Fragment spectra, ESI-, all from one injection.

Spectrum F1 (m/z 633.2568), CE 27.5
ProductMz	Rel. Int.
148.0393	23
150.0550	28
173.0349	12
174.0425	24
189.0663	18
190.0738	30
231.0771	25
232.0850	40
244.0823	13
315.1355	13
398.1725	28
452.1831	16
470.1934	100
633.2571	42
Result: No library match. Tentative formulas, best first: C25H43N6O9P2-, score 0.13. By mass alone: 174.0425 C7H4N5O-.

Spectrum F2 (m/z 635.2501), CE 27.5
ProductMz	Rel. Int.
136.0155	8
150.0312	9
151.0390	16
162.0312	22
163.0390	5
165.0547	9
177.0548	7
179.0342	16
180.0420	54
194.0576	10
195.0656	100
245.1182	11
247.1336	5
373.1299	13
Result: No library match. Tentative formulas, best first: C36H35N4O7-, score 0.09. By mass alone: 150.0312 C6H4N3O2-.

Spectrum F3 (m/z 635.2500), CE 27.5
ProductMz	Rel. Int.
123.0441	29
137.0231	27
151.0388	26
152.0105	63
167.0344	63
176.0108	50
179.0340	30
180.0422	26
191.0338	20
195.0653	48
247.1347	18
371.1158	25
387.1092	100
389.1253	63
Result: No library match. Formula: undetermined.

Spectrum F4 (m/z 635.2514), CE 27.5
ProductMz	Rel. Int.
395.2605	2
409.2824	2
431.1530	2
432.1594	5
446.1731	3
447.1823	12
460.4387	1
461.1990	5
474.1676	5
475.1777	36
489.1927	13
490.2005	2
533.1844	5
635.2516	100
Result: Tentative composition C36H35N4O7-.
Peaks:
m/z 635.2516 C36H35N4O7- precursor
m/z 533.1844 C31H25N4O5-
m/z 474.1676 C26H24N3O6-
m/z 446.1731 C25H24N3O5-

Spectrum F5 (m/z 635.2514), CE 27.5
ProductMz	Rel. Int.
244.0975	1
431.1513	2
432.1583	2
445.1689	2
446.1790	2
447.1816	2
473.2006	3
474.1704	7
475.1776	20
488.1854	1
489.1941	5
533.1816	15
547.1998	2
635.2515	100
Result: Tentative composition C36H35N4O7-.
Peaks:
m/z 635.2515 C36H35N4O7- precursor
m/z 547.1998 C32H27N4O5-
m/z 489.1941 C30H25N4O3-
m/z 473.2006 C32H27NO3-•
m/z 447.1816 C27H27O6-
m/z 446.1790 C33H22N2-•
m/z 244.0975 C14H14NO3-

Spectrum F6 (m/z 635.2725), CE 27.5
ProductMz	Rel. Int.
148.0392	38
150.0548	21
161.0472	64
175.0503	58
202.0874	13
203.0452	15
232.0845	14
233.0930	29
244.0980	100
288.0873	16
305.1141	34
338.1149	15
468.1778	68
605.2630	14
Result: Tentative composition C33H39N4O9-.
Peaks:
m/z 605.2630 C32H37N4O8-
m/z 468.1778 C24H26N3O7-
m/z 338.1149 C18H16N3O4-
m/z 305.1141 C15H17N2O5-
m/z 288.0873 C15H14NO5-
m/z 244.0980 C14H14NO3-
m/z 233.0930 C12H13N2O3-
m/z 202.0874 C12H12NO2-
m/z 161.0472 C7H5N4O-
m/z 150.0548 C6H6N4O-•
m/z 148.0392 C6H4N4O-•

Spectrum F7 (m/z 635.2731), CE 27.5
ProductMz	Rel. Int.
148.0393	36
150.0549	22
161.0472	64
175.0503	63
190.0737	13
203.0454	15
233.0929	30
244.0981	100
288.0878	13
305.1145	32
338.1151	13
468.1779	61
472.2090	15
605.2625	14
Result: Tentative composition C33H39N4O9-.
Peaks:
m/z 605.2625 C32H37N4O8-
m/z 472.2090 C24H30N3O7-
m/z 468.1779 C24H26N3O7-
m/z 338.1151 C18H16N3O4-
m/z 305.1145 C15H17N2O5-
m/z 288.0878 C15H14NO5-
m/z 244.0981 C14H14NO3-
m/z 233.0929 C12H13N2O3-
m/z 161.0472 C7H5N4O-
m/z 150.0549 C6H6N4O-•
m/z 148.0393 C6H4N4O-•

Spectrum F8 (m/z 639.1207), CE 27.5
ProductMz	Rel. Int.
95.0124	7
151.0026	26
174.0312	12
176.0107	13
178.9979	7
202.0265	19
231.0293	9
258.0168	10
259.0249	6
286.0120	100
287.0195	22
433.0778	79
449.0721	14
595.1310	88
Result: C27H27O18-; most likely C27H28O18 as [M-H]-. No structure assigned.
Peaks:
m/z 595.1310 C26H27O16-
m/z 449.0721 C20H17O12-
m/z 433.0778 C20H17O11-
m/z 259.0249 C13H7O6-
m/z 231.0293 C12H7O5-
m/z 202.0265 C11H6O4-•

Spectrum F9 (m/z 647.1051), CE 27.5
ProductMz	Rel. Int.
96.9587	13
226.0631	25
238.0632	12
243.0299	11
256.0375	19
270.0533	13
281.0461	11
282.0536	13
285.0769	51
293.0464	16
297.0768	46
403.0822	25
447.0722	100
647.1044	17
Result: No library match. Tentative formulas, best first: C32H23O15-, score 0.68. Top candidate: [M-H]- of C32H24O15. Under C32H23O15-: assigned ions: 447.0722 C24H15O9-, 403.0822 C23H15O7-, 297.0768 C17H13O5-, 293.0464 C17H9O5-, 285.0769 C16H13O5-, 281.0461 C16H9O5-, 243.0299 C13H7O5-.

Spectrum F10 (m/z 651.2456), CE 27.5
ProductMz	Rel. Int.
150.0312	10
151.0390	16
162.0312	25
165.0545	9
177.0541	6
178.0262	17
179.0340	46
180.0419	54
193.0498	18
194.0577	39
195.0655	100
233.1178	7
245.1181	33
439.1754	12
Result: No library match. Tentative formulas, best first: C36H35N4O8-, score 0.10. By mass alone: 150.0312 C6H4N3O2-.

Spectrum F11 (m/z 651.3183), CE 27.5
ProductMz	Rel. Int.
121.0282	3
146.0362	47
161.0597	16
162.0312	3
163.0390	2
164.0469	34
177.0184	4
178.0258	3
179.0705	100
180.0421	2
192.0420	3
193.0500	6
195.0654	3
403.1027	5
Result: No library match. Tentative formulas, best first: C38H43N4O6-, score 0.09.

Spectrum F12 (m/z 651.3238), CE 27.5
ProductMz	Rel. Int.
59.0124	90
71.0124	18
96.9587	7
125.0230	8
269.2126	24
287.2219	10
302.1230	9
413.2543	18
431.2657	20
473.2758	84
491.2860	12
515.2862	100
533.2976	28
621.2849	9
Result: Tentative composition C30H51O15-.
Peaks:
m/z 533.2976 C26H45O11-
m/z 515.2862 C26H43O10-
m/z 491.2860 C24H43O10-
m/z 473.2758 C24H41O9-
m/z 431.2657 C22H39O8-
m/z 413.2543 C22H37O7-
m/z 269.2126 C16H29O3-

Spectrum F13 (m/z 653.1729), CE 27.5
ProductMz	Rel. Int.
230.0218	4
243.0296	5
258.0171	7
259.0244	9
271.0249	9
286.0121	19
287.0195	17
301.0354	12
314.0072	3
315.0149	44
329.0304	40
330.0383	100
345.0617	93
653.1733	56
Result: [M-H]- of C29H34O17; a weak lead is COc1cc(-c2oc3cc(O)cc(O)c3c(=O)c2OC2OC(COC3OC(C)C(O)C(O)C3O)C(O)C(O)C2O)cc(OC)c1O or something close to it. Likely class: Flavonoids.
Peaks:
m/z 653.1733 C29H33O17- precursor
m/z 345.0617 C17H13O8-
m/z 330.0383 C16H10O8-•
m/z 329.0304 C16H9O8-
m/z 301.0354 C15H9O7-
m/z 259.0244 C13H7O6-
m/z 243.0296 C13H7O5-
Chance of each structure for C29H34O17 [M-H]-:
COc1cc(-c2oc3cc(O)cc(O)c3c(=O)c2OC2OC(COC3OC(C)C(O)C(O)C3O)C(O)C(O)C2O)cc(OC)c1O 0.28
not listed 0.72

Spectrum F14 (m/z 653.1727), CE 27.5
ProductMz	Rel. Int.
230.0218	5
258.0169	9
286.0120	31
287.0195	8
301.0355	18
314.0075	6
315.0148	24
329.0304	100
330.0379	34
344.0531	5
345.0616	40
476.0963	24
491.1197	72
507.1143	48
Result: [M-H]- of C29H34O17; a weak lead is COc1cc(-c2oc3cc(O)cc(O)c3c(=O)c2OC2OC(COC3OC(C)C(O)C(O)C3O)C(O)C(O)C2O)cc(OC)c1O or something close to it. Likely class: Flavonoids.
Peaks:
m/z 507.1143 C23H23O13-
m/z 491.1197 C23H23O12-
m/z 476.0963 C22H20O12-•
m/z 345.0616 C17H13O8-
m/z 330.0379 C16H10O8-•
m/z 329.0304 C16H9O8-
m/z 301.0355 C15H9O7-
Chance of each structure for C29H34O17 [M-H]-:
COc1cc(-c2oc3cc(O)cc(O)c3c(=O)c2OC2OC(COC3OC(C)C(O)C(O)C3O)C(O)C(O)C2O)cc(OC)c1O 0.28
not listed 0.72

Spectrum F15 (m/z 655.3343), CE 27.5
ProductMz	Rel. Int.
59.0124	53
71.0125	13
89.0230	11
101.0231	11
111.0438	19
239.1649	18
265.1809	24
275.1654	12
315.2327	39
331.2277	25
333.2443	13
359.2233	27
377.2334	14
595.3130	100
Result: Tentative composition C33H51O13-.
Peaks:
m/z 595.3130 C31H47O11-
m/z 377.2334 C22H33O5-
m/z 359.2233 C22H31O4-
m/z 333.2443 C21H33O3-
m/z 331.2277 C21H31O3-
m/z 315.2327 C21H31O2-
m/z 275.1654 C17H23O3-
m/z 265.1809 C16H25O3-
m/z 239.1649 C14H23O3-

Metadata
Source given for the study: Ginkgo biloba
Mass spectrometer: Q Exactive
Title: Reference metabolome of Ginkgo biloba, several tissues, redundant spectra removed
